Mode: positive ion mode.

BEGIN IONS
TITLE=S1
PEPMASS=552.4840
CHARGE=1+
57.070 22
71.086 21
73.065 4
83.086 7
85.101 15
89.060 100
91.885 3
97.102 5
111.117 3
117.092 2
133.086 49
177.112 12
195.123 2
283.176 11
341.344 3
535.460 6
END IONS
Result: Tentatively CCCCCCCCCCCCCCCCCCOCCOCCOCCOCCOCCOCCO or a related isomer (C30H62O7, [M+NH4]+). Observed at 13.0 min.
Peaks: 57.070 C4H9+; 71.086 C5H11+; 73.065 C4H9O+; 83.086 C6H11+; 85.101 C6H13+; 97.102 C7H13+; 283.176 C12H27O7+
Structure candidates for C30H62O7 [M+NH4]+, most likely first: CCCCCCCCCCCCCCCCCCOCCOCCOCCOCCOCCOCCO (0.67); not listed (0.33)

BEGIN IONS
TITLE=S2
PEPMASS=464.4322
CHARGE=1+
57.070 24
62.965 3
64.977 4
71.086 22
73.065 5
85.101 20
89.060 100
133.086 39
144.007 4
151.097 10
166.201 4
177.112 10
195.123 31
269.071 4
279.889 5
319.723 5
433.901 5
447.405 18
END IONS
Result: Tentatively 2-[2-[2-(2-octadecoxyethoxy)ethoxy]ethoxy]ethanol, CCCCCCCCCCCCCCCCCCOCCOCCOCCOCCO or a related isomer (C26H54O5, [M+NH4]+). Class: Organooxygen compounds. Observed at 13.1 min.
Peaks: 57.070 C4H9+; 71.086 C5H11+; 73.065 C4H9O+; 85.101 C6H13+; 151.097 C6H15O4+; 195.123 C8H19O5+; 447.405 C26H55O5+ (loss of NH3)
Structure candidates for C26H54O5 [M+NH4]+, most likely first: 2-[2-[2-(2-octadecoxyethoxy)ethoxy]ethoxy]ethanol, CCCCCCCCCCCCCCCCCCOCCOCCOCCOCCO (0.39); not listed (0.61)

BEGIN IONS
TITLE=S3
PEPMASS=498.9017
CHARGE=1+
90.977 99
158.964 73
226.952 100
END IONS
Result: Reads as salt cluster ion (C7H3O10F6Na6+). Observed at 13.1 min.

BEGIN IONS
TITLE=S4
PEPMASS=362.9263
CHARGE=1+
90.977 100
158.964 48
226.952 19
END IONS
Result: Reads as inorganic or metal-containing ion. Observed at 13.1 min.

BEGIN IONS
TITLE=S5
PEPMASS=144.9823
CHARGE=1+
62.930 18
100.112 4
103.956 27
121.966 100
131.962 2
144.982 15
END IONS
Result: Reads as inorganic or metal-containing ion. Observed at 13.1 min.

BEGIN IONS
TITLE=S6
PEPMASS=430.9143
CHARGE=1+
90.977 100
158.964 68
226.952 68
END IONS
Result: Reads as salt cluster ion (C6H6O12Na7+). Observed at 13.1 min.

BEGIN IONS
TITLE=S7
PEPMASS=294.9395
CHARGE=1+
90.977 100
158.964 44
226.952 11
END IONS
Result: Reads as inorganic or metal-containing ion. Observed at 13.4 min.

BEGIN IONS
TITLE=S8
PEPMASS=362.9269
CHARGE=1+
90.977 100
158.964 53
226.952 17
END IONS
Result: Reads as salt cluster ion (C5H5O10Na6+). Observed at 13.4 min.

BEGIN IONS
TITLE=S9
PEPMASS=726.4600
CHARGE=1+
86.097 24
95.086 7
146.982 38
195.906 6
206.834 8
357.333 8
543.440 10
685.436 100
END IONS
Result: No formula scored well. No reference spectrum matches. Observed at 13.7 min.

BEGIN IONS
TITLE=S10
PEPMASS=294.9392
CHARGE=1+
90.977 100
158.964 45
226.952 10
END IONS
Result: Reads as inorganic or metal-containing ion. Observed at 13.9 min.

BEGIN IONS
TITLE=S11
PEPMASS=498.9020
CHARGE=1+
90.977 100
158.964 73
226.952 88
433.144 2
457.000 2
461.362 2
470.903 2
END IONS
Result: Reads as salt cluster ion (C7H3O10F6Na6+). Observed at 13.9 min.

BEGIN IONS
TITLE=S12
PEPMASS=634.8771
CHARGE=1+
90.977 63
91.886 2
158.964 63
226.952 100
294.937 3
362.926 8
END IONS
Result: Reads as inorganic or metal-containing ion. Observed at 13.9 min.

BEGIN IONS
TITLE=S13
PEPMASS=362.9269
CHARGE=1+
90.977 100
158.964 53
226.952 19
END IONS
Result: Reads as inorganic or metal-containing ion. Observed at 13.9 min.

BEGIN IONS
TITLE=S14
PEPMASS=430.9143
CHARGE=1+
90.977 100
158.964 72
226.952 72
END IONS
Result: Reads as salt cluster ion (C6H6O12Na7+). Observed at 14.0 min.

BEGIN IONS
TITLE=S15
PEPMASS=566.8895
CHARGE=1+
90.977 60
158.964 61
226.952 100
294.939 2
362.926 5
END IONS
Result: Reads as inorganic or metal-containing ion. Observed at 14.0 min.

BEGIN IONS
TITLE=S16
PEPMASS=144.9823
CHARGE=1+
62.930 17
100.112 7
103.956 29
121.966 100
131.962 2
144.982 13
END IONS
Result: Reads as inorganic or metal-containing ion. Observed at 14.0 min.

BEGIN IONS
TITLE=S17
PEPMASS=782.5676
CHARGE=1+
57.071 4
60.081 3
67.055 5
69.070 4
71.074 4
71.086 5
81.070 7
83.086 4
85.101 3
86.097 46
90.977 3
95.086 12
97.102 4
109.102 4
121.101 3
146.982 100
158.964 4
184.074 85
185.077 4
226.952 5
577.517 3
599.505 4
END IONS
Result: C42H82NNaO8P+; most likely C42H82NO8P as [M+Na]+. No structure assigned. Observed at 14.0 min.
Peaks: 67.055 C5H7+; 69.070 C5H9+; 71.086 C5H11+; 81.070 C6H9+; 83.086 C6H11+; 86.097 C5H12N+; 95.086 C7H11+; 97.102 C7H13+; 146.982 C2H5NaO4P+

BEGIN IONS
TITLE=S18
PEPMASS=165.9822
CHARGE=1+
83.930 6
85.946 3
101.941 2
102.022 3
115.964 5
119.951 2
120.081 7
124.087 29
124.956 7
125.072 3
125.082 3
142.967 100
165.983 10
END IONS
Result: Reads as iron adduct ion (FeC5H6N2O+). Observed at 14.0 min.

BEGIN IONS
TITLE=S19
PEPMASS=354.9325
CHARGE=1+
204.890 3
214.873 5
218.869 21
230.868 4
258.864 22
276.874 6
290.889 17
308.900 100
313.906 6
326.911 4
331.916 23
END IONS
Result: Reads as inorganic or metal-containing ion. Observed at 14.1 min.

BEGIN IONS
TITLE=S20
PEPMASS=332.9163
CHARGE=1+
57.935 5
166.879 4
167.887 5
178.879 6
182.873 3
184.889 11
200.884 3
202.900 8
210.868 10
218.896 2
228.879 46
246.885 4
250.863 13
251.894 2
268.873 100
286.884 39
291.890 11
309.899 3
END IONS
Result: Reads as inorganic or metal-containing ion. Observed at 14.1 min.

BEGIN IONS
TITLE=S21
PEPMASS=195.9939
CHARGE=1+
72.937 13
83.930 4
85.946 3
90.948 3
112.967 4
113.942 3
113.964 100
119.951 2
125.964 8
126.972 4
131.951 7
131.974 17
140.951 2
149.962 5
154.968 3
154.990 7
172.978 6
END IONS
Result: Reads as inorganic or metal-containing ion. Observed at 14.1 min.

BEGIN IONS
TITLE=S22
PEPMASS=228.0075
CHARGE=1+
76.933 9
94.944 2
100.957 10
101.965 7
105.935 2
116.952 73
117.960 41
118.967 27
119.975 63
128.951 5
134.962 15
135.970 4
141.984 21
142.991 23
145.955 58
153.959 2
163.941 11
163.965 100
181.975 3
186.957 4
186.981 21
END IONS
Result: Reads as inorganic or metal-containing ion. Observed at 14.1 min.

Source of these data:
Source: Mus musculus
Instrument: Q Exactive
Preparation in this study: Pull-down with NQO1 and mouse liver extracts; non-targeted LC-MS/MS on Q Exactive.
Material: liver extract
Dataset: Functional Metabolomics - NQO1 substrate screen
